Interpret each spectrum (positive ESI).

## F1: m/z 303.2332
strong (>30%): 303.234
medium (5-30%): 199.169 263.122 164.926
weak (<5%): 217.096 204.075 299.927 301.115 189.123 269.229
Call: Tentative composition C20H31O2+. A better scan would help confirm this. tR 430 s.

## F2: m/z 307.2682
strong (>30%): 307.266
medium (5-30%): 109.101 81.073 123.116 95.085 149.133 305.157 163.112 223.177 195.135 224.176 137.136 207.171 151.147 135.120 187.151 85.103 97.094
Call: Fragments with one fitting formula: 95.085 C7H11+. No formula scored well. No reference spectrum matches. tR 442 s.

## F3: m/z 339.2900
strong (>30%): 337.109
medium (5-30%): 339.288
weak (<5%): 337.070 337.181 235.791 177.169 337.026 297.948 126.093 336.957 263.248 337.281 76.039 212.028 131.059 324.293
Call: Tentative composition C21H39O3+. A better scan would help confirm this. Much of the strong signal is not assigned to this ion. tR 443 s.

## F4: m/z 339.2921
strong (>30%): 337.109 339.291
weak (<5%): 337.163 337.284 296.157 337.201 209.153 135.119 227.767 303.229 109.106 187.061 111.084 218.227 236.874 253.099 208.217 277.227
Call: Tentative composition C21H39O3+. A better scan would help confirm this. Much of the strong signal is not assigned to this ion. tR 444 s.

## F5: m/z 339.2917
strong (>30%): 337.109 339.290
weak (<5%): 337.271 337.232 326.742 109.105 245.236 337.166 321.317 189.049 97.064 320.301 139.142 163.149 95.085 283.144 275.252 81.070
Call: Tentative composition C21H39O3+. A better scan would help confirm this. Much of the strong signal is not assigned to this ion. tR 445 s.

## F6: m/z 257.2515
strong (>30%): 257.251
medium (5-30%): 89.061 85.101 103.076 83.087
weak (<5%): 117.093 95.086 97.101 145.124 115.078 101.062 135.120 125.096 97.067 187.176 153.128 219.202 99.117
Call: No formula scored well. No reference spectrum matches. tR 448 s.

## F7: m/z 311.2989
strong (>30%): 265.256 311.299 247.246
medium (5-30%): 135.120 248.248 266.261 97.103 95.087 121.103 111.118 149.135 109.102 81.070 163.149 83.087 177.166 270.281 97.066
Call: Mass differences fit C2H6O to 265.256. Fragments with one fitting formula: 109.102 C8H13+, 95.087 C7H11+, 81.070 C6H9+. No formula scored well. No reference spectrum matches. tR 449 s.

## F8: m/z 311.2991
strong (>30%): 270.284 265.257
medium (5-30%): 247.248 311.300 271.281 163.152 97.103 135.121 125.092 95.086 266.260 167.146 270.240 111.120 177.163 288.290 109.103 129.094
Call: Mass differences fit C2H6O to 265.257. Fragments with one fitting formula: 95.086 C7H11+. No formula scored well. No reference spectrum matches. tR 450 s.

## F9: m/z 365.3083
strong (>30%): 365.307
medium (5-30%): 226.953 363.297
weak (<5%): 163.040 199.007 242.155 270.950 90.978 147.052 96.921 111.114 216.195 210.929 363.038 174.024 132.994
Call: Tentative composition C23H41O3+. A better scan would help confirm this. tR 450 s.

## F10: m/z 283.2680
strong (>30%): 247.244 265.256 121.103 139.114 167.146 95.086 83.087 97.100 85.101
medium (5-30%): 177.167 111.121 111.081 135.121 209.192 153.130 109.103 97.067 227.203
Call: Mass differences fit H2O to 265.256. Fragments with one fitting formula: 83.087 C6H11+. No formula scored well. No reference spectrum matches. tR 454 s.

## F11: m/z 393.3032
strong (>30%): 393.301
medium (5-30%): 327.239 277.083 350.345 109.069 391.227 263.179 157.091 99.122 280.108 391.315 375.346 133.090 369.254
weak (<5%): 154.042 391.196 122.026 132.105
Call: Tentative composition C24H41O4+. A better scan would help confirm this. tR 458 s.

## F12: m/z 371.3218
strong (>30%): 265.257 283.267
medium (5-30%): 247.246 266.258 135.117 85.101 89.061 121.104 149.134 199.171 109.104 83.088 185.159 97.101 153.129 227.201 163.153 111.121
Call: Fragments with one fitting formula: 149.134 C11H17+, 135.117 C10H15+, 97.101 C7H13+, 89.061 C4H9O2+, 85.101 C6H13+. No formula scored well. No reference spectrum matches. tR 460 s.

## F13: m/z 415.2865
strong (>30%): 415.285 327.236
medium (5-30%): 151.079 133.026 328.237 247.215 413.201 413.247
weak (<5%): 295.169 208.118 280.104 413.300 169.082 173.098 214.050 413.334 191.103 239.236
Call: Tentative composition C26H39O4+. A better scan would help confirm this. tR 461 s.

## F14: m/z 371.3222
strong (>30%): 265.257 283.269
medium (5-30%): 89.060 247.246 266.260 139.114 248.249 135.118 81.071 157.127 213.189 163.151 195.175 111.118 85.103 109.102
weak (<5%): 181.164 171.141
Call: Fragments with one fitting formula: 135.118 C10H15+, 111.118 C8H15+, 109.102 C8H13+, 89.060 C4H9O2+. Possible markers: 89.060 (polyethylene glycol unit). No formula scored well. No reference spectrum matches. tR 461 s.

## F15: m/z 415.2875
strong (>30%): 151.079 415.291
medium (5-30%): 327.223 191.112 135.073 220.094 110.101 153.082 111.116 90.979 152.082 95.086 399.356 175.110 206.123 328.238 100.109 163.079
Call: Fragments with one fitting formula: 111.116 C8H15+, 95.086 C7H11+. No formula scored well. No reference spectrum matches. tR 462 s.

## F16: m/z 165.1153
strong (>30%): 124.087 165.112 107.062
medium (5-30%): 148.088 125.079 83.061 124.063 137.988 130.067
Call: Mass differences fit NH3 to 148.088. Fragments with one fitting formula: 83.061 C4H7N2+. No formula scored well. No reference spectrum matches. tR 470 s.

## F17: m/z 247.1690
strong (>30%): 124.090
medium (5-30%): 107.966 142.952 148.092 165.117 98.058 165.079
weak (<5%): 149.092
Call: The ion is C12H19N6+. A better scan would help confirm this. Much of the strong signal is not assigned to this ion. tR 472 s.

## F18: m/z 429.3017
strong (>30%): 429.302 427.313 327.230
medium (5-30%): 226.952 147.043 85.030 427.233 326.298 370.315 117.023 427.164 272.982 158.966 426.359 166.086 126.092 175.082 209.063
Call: Tentative composition C27H41O4+. A better scan would help confirm this. tR 473 s.

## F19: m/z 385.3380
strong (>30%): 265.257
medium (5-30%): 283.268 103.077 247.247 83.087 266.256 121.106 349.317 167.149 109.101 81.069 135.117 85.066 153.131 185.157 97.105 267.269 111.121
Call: Fragments with one fitting formula: 135.117 C10H15+, 109.101 C8H13+. No formula scored well. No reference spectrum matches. tR 474 s.

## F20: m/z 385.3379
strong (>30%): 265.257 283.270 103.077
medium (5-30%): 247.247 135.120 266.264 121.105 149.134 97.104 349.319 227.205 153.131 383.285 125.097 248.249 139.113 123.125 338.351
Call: Mass differences fit 2 H2O to 349.319. Fragments with one fitting formula: 125.097 C8H13O+, 103.077 C5H11O2+. No formula scored well. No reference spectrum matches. tR 475 s.

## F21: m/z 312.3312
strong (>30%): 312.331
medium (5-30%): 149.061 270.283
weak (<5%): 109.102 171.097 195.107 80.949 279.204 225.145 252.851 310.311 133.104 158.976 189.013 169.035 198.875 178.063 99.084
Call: Mass differences fit C3H6 to 270.283. Fragments with one fitting formula: 109.102 C8H13+. No formula scored well. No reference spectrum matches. tR 476 s.

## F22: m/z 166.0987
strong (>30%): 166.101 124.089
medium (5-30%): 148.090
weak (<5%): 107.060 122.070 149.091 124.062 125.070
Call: Mass differences fit C2H2O to 124.089. Tentative formulas, best first: C8H12N3O+ (score 0.56, explains 77%). If right, neutral C8H11N3O, [M+H]+. Under C8H12N3O+: main product ions: 122.070 C6H8N3+, 107.060 C6H7N2+. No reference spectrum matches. tR 476 s.

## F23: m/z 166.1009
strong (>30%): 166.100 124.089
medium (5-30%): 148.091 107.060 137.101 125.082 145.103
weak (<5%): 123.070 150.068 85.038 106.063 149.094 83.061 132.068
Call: Mass differences fit H2O to 148.091. No formula scored well. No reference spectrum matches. tR 477 s.

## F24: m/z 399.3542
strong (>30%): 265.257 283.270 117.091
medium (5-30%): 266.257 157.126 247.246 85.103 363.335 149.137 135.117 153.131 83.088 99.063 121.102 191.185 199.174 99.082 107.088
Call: Mass differences fit 2 H2O to 363.335. Fragments with one fitting formula: 135.117 C10H15+, 121.102 C9H13+, 99.082 C6H11O+. No formula scored well. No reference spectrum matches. tR 487 s.

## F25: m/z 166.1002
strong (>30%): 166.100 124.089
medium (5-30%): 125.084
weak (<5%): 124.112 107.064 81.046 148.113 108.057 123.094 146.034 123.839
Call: Mass differences fit C2H2O to 124.089. Fragments with one fitting formula: 81.046 C4H5N2+. No formula scored well. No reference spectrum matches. tR 490 s.

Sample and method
Organism: Homo sapiens
MS platform: impact
Preparation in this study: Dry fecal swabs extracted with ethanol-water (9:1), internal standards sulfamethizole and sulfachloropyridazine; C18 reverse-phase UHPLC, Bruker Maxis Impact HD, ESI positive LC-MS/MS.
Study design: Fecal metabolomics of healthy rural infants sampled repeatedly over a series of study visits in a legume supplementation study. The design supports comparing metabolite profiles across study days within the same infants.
Clinical group: healthy
Method: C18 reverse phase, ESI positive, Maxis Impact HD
Time: day 12
Extract: ethanol-water (9:1)
Material: feces
Study: Malawi Legume Study
Keywords: Stool, metabolomics
